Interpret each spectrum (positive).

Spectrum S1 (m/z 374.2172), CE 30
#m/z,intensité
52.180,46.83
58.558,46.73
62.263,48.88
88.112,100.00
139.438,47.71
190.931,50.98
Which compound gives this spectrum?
Tentative composition C18H32NO7+. A better scan would help confirm this. Some main peaks are unassigned, so the spectrum may be mixed. The spectrum may be mixed. It comes off at 11.4 min.

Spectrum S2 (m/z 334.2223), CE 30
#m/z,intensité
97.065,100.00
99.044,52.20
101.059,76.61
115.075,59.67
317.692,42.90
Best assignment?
Tentative composition C16H32NO6+. Confidence 0.57. The spectrum may be mixed. It comes off at 11.4 min.
Assigned peaks: 115.075 C6H11O2+; 101.059 C5H9O2+; 99.044 C5H7O2+; 97.065 C6H9O+

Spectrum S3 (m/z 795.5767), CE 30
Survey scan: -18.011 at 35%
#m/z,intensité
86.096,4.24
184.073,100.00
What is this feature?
Tentatively the lipid PS 35:1 (C41H78NO10P, [M+NH4]+). What was isolated is the M+2 isotope of that ion. Confidence 0.55. It comes off at 11.4 min.

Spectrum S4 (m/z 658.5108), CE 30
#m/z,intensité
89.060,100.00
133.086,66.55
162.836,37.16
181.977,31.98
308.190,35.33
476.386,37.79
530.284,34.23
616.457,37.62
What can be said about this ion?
Tentative composition C33H72NO11+. A better scan would help confirm this. It comes off at 11.4 min.

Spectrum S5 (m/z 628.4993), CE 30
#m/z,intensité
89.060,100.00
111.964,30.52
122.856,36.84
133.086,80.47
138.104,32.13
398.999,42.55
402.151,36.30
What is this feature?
Tentative composition C32H70NO10+. Confidence 0.69. It comes off at 11.4 min.
Assigned peaks: 133.086 C6H13O3+; 89.060 C4H9O2+
Chance of each structure for C32H66O10 [M+NH4]+: CCCCCCCCCCCCCCOCCOCCOCCOCCOCCOCCOCCOCCOCCO, p=0.39; none of these, p=0.61

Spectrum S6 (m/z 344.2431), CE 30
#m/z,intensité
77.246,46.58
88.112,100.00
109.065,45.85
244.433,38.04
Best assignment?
Tentative composition C18H34NO5+. Another ion of the same compound would help confirm this. Confidence 0.84. The spectrum may be mixed. It comes off at 11.4 min.
Assigned peaks: 109.065 C7H9O+; 88.112 C5H14N+

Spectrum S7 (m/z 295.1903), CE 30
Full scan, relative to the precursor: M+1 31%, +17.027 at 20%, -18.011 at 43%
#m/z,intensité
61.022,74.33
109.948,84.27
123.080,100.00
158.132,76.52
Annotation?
Tentative composition C17H27O4+. A better scan would help confirm this. Some main peaks are unassigned, so the spectrum may be mixed. It comes off at 11.4 min.

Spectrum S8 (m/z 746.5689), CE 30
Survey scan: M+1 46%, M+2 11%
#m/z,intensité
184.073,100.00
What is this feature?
C41H81NO8P+; most likely C41H80NO8P as [M+H]+. No structure assigned. Class: Glycerophospholipids. Confidence 0.93. It comes off at 11.4 min.
Assigned peaks: 184.073 C5H15NO4P+

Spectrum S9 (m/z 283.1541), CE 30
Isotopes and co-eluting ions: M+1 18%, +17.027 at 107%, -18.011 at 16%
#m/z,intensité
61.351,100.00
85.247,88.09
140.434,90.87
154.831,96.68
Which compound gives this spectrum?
The ion is C15H23O5+. Possibly formed in the source. Some main peaks are unassigned, so the spectrum may be mixed. It comes off at 11.4 min.

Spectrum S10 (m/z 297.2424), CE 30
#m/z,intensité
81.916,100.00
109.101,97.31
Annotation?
Tentative composition C18H33O3+. A better scan would help confirm this. Some main peaks are unassigned, so the spectrum may be mixed. The spectrum may be mixed. It comes off at 11.4 min.

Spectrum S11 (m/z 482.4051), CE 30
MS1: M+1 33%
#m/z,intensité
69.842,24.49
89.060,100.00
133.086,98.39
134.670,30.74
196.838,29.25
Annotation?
C25H56NO7+; most likely C25H52O7 as [M+NH4]+. No structure assigned. Class: Organooxygen compounds. A better scan would help confirm this. Confidence 0.92. It comes off at 11.4 min.
Chance of each structure for C25H52O7 [M+NH4]+: CCCCCCCCCCCCCOCCOCCOCCOCCOCCOCCO, p=0.30; CCCCCCCCCCCC(C)OCCOCCOCCOCCOCCOCCO (in silico), p=0.04; CC(C)CCCCCCCCCCOCCOCCOCCOCCOCCOCCO, p=0.03; none of these, p=0.63

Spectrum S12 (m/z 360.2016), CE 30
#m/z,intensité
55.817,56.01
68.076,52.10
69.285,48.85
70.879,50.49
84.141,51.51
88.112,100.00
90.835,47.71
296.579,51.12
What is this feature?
Tentative composition C17H30NO7+. Another ion of the same compound would help confirm this. Some main peaks are unassigned, so the spectrum may be mixed. The spectrum may be mixed. It comes off at 11.4 min.

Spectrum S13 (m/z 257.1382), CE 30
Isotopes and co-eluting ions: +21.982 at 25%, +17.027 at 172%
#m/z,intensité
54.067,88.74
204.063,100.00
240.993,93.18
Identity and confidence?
Tentative composition C13H21O5+. Another ion of the same compound would help confirm this. It comes off at 11.4 min.

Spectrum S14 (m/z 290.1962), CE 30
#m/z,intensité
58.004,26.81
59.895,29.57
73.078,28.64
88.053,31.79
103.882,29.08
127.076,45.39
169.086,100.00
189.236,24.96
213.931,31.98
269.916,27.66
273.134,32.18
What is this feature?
Tentative composition C14H28NO5+. A better scan would help confirm this. Some main peaks are unassigned, so the spectrum may be mixed. The spectrum may be mixed. It comes off at 11.4 min.

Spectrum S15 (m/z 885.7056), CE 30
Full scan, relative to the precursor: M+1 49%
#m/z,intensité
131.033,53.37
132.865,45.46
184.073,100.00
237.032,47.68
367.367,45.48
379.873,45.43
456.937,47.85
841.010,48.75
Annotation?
Tentative composition C50H98N2O8P+. Confidence 0.55. It comes off at 11.4 min.
Assigned peaks: 367.367 C23H47N2O+; 237.032 C11H10O4P+; 184.073 C5H15NO4P+; 131.033 C5H7O4+

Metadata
Source: Caenorhabditis elegans
MS platform: Thermo Orbitrap ID-X Tribrid
Study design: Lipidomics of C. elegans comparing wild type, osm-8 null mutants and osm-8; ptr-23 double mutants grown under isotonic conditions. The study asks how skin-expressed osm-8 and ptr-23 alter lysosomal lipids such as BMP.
Material: whole worms (day 1 adults)
Method: positive mode lipidomics, C18
Genotype: osm-8(dr170) mutant
Time: day 1 adult
Medium: NGM plates with OP50, 51 mM NaCl
Dataset: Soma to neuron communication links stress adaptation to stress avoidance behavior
